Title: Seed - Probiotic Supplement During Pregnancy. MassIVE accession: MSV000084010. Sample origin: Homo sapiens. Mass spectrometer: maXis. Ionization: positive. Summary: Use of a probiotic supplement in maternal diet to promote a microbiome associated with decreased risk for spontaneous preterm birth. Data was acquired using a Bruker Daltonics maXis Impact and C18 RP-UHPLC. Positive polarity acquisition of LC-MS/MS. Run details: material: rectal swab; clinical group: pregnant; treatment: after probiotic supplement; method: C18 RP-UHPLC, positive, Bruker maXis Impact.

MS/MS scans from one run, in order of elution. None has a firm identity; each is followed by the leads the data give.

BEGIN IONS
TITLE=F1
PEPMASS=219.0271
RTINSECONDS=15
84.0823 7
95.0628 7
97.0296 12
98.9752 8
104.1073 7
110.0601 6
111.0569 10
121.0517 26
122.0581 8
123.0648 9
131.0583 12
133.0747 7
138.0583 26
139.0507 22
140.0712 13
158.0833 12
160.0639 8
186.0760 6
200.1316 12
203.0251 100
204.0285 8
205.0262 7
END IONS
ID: Neutral losses: H3PO4 to 121.0517. Fragments with one fitting formula: 111.0569 C5H7N2O+.

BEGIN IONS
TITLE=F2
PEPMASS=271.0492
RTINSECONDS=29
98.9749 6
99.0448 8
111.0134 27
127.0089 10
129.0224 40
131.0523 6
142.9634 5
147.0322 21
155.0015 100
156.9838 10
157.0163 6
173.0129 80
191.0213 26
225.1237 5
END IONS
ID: Formula candidates: C9H11N4O4S+ (92% of fragment height).

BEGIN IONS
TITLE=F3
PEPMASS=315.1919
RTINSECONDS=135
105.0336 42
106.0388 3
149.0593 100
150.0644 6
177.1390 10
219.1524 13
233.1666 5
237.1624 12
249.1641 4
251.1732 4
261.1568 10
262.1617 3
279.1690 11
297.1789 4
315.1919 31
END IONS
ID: Ion C15H27N2O5+, likely [M+H]+ of C15H26N2O5; structure open. A better scan would help confirm this.
Peak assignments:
- 315.1919 precursor
- 297.1789 C15H25N2O4+ (H2O lost)
- 279.1690 C15H23N2O3+ (2 H2O lost)
- 237.1624 C13H21N2O2+ (C2H6O3 lost)
- 233.1666 C14H21N2O+ (CH6O4 lost)
- 219.1524 C13H19N2O+ (C2H8O4 lost)
- 177.1390 C11H17N2+
- 149.0593 C9H9O2+
- 105.0336 C7H5O+

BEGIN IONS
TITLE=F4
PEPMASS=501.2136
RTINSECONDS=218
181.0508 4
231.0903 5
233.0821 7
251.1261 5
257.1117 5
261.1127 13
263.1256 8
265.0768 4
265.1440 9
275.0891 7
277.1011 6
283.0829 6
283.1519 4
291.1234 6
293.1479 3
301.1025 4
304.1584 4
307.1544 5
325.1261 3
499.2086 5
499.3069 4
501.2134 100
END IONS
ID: [M+Na]+ of C25H34O9; a weak lead is OCC1OC(OC(CCc2ccc(O)cc2)CC(O)CCc2ccc(O)cc2)C(O)C(O)C1O or something close to it. This ion alone may not settle the call.
Peak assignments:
- 301.1025 C15H18NaO5+
- 233.0821 C13H13O4+
- 181.0508 C9H9O4+

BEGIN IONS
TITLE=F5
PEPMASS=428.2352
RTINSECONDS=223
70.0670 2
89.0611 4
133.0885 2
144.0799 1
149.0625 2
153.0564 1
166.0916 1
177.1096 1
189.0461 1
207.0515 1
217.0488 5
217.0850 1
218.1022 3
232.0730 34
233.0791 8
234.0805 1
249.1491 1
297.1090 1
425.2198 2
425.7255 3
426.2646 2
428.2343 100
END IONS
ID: Fragments with one fitting formula: 89.0611 C4H9O2+, 70.0670 C4H8N+.

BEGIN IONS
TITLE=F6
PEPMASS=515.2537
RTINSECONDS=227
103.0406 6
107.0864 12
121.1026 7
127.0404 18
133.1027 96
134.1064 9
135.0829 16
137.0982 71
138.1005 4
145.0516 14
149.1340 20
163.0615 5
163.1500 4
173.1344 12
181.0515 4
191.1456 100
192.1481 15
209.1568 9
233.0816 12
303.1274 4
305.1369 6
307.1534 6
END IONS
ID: Ion C25H39O11+, likely [M+H]+ of C25H38O11; structure open.
Structure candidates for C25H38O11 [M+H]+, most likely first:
- CC1=CC(=O)CC(C)(C)C1C=CC(C)OC1OC(CO)C(O)C(OC(=O)CC(C)(O)CC(=O)O)C1O (in silico): 12%
- CC1=CC(=O)CC(C)(C)C1C=CC(C)OC1OC(COC(=O)CC(C)(O)CC(=O)O)C(O)C(O)C1O (in silico): 4%
- something else: 84%
Peak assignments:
- 307.1534 C17H23O5+
- 305.1369 C17H21O5+
- 303.1274 C10H23O10+
- 233.0816 C13H13O4+
- 191.1456 C13H19O+
- 173.1344 C13H17+
- 163.0615 C6H11O5+
- 149.1340 C11H17+
- 145.0516 C6H9O4+
- 137.0982 C9H13O+
- 133.1027 C10H13+
- 127.0404 C6H7O3+
- 121.1026 C9H13+
- 107.0864 C8H11+
- 103.0406 C4H7O3+

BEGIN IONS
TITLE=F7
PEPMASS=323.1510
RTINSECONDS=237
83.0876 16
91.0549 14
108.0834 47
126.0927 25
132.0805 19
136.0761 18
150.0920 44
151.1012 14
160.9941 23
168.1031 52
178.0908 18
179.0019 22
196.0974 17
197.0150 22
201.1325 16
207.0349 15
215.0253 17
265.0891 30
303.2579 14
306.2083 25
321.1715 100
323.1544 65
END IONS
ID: Fragments with one fitting formula: 83.0876 C6H11+.

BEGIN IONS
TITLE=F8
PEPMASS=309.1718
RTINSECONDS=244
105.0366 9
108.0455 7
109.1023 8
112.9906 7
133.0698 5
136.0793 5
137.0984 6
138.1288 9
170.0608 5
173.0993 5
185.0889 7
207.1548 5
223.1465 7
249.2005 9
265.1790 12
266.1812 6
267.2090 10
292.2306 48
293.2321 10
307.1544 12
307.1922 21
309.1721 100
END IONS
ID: Fragments with one fitting formula: 138.1288 C9H16N+, 137.0984 C9H13O+, 109.1023 C8H13+.

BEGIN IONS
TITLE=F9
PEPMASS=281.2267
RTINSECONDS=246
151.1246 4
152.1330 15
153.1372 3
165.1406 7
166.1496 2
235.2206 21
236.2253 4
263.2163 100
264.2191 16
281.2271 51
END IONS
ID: Neutral losses: H2O to 263.2163, CH2O2 to 235.2206. Fragments with one fitting formula: 165.1406 C10H17N2+.

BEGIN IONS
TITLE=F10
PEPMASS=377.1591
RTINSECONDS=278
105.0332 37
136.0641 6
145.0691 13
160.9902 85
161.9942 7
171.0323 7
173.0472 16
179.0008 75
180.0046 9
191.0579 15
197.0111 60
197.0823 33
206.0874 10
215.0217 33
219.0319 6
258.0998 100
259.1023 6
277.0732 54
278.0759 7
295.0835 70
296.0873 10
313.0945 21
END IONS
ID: Likely metal adduct ion.

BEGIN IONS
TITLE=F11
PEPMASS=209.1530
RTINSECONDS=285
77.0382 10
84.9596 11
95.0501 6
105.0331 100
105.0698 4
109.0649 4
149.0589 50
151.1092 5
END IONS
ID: The ion is C13H21O2+. A better scan would help confirm this.
Peak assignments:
- 109.0649 C7H9O+
- 105.0698 C8H9+
- 105.0331 C7H5O+
- 95.0501 C6H7O+
- 77.0382 C6H5+

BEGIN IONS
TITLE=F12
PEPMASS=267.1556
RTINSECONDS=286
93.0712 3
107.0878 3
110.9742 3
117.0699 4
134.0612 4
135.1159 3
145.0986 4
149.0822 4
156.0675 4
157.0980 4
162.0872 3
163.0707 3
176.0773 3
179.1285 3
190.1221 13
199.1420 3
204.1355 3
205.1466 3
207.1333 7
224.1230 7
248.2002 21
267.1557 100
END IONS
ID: Neutral losses: C2H4O2 to 207.1333. Fragments with one fitting formula: 93.0712 C7H9+.

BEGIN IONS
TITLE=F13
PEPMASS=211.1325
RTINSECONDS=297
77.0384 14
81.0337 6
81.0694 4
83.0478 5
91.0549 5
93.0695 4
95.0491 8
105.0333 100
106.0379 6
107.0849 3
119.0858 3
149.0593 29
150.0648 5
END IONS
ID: Ion C12H19O3+, likely [M+H]+ of C12H18O3; structure open.
Peak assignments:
- 149.0593 C9H9O2+ (C3H10O lost)
- 105.0333 C7H5O+
- 95.0491 C6H7O+
- 93.0695 C7H9+
- 91.0549 C7H7+
- 83.0478 C5H7O+
- 81.0694 C6H9+
- 81.0337 C5H5O+
- 77.0384 C6H5+

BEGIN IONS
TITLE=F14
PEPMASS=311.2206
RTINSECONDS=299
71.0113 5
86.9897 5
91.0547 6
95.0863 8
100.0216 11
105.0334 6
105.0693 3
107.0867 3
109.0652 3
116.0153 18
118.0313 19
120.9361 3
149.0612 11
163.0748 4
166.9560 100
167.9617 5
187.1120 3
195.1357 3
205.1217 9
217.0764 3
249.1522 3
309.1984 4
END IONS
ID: Fragments with one fitting formula: 95.0863 C7H11+, 71.0113 C3H3O2+.

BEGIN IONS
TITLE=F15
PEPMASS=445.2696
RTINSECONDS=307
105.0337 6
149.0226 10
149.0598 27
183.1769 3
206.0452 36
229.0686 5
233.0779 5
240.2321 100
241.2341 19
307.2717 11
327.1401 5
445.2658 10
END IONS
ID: [M+Na]+ of C20H42N2O5S; a weak lead is CCCCCCCCCCCC(=O)NCCC[N+](C)(C)CC(O)CS(=O)(=O)[O-] or something close to it.
Structure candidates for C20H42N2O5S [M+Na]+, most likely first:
- CCCCCCCCCCCC(=O)NCCC[N+](C)(C)CC(O)CS(=O)(=O)[O-]: 69%
- something else: 31%
Peak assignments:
- 240.2321 C15H30NO+
- 149.0598 C9H9O2+
- 105.0337 C7H5O+

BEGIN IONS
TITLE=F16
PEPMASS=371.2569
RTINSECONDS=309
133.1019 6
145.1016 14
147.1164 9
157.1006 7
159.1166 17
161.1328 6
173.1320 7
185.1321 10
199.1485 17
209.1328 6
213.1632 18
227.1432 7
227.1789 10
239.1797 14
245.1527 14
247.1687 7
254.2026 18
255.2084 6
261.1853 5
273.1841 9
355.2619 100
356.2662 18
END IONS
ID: The ion is C24H35O3+. Class: Steroids and steroid derivatives.
Peak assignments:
- 273.1841 C18H25O2+ (C6H10O lost)
- 261.1853 C17H25O2+
- 247.1687 C16H23O2+
- 245.1527 C16H21O2+
- 239.1797 C18H23+
- 227.1789 C17H23+
- 227.1432 C16H19O+
- 213.1632 C16H21+
- 209.1328 C16H17+
- 199.1485 C15H19+
- 185.1321 C14H17+
- 173.1320 C13H17+
- 161.1328 C12H17+
- 159.1166 C12H15+
- 157.1006 C12H13+
- 147.1164 C11H15+
- 145.1016 C11H13+
- 133.1019 C10H13+

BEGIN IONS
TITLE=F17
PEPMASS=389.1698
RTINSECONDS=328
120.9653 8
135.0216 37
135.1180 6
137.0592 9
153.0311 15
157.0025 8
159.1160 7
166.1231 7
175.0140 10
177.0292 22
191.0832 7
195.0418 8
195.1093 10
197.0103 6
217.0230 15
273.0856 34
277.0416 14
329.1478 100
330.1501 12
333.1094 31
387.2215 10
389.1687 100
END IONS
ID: Ion C16H31NaO7P+, likely [M+Na]+ of C16H31O7P; structure open.
Peak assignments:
- 389.1687 precursor
- 333.1094 C12H23NaO7P+ (C4H8 lost)
- 329.1478 C14H27NaO5P+ (C2H4O2 lost)
- 273.0856 C10H19NaO5P+
- 217.0230 C6H11NaO5P+
- 177.0292 C4H11NaO4P+
- 157.0025 C4H7NaO3P+
- 135.1180 C10H15+

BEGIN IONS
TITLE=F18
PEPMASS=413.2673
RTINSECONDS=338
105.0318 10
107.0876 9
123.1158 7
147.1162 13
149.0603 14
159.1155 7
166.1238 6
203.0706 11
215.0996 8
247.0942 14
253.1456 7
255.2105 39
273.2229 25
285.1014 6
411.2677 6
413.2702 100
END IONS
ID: [M+Na]+ of C24H38O4; best candidate, uncertain: 12-Ketolithocholic acid, CC(CCC(=O)O)C1CCC2C3CCC4CC(O)CCC4(C)C3CC(=O)C12C. Class: Steroids and steroid derivatives. This ion alone may not settle the call.
Peak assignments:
- 273.2229 C19H29O+
- 253.1456 C14H21O4+
- 247.0942 C12H16NaO4+
- 149.0603 C9H9O2+
- 107.0876 C8H11+
- 105.0318 C5H6NaO+

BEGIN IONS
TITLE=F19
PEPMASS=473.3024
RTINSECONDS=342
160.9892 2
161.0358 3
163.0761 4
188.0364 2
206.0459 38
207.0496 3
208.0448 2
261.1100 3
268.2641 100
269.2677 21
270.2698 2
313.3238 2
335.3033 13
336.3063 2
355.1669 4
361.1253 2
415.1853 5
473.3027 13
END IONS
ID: Ion C22H46N2NaO5S+, likely [M+Na]+ of C22H46N2O5S; structure open.
Structure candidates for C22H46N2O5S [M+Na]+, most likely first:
- CCCCCCCCCCCCCC(=O)NCCC[N+](C)(C)CC(O)CS(=O)(=O)[O-]: 38%
- something else: 62%
Peak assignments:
- 473.3027 precursor
- 268.2641 C17H34NO+
- 163.0761 C10H11O2+

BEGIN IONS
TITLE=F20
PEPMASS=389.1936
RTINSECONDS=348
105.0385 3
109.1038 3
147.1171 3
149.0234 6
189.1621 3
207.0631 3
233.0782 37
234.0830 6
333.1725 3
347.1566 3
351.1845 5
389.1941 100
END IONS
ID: Tentative composition C20H30NaO6+.
Peak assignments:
- 389.1941 precursor
- 351.1845 C19H27O6+ (CH3Na lost)
- 333.1725 C19H25O5+ (CH5NaO lost)
- 233.0782 C11H14NaO4+
- 207.0631 C9H12NaO4+
- 149.0234 C8H5O3+
- 147.1171 C11H15+

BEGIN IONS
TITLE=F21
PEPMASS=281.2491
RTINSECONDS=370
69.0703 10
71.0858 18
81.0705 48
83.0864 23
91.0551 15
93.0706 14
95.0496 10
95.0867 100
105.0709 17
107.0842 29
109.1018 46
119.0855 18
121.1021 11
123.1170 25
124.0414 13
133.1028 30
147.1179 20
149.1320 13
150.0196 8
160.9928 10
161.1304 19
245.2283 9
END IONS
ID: A weak lead: FA 18:1;O, C18H34O3, [M+H-H2O]+.
Peak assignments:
- 245.2283 C18H29+ (2 H2O lost)
- 149.1320 C11H17+
- 147.1179 C11H15+
- 133.1028 C10H13+
- 123.1170 C9H15+
- 121.1021 C9H13+
- 119.0855 C9H11+
- 109.1018 C8H13+
- 107.0842 C8H11+
- 105.0709 C8H9+
- 95.0867 C7H11+
- 95.0496 C6H7O+
- 93.0706 C7H9+
- 91.0551 C7H7+
- 83.0864 C6H11+
- 81.0705 C6H9+
- 71.0858 C5H11+
- 69.0703 C5H9+

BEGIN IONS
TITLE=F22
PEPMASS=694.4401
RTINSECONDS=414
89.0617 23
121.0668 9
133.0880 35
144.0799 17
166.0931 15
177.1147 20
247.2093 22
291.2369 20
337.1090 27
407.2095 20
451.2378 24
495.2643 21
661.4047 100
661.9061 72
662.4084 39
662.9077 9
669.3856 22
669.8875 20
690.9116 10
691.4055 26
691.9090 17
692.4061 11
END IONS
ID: Fragments with one fitting formula: 89.0617 C4H9O2+. Commonly read as 89.0617 (polyethylene glycol unit), though other structures fit.
